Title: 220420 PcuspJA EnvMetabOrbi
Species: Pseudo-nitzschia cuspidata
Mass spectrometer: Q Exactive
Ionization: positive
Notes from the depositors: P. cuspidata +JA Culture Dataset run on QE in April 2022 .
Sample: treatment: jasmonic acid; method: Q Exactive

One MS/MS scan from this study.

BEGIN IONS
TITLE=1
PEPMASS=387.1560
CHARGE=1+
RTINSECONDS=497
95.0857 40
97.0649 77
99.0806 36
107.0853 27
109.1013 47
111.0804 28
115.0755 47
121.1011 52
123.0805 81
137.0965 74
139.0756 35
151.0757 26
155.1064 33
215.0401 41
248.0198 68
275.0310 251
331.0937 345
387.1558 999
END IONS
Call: Losses from the precursor: C4H8 to 331.0937. By mass alone: 115.0755 C6H11O2+, 109.1013 C8H13+, 99.0806 C6H11O+, 97.0649 C6H9O+, 95.0857 C7H11+.
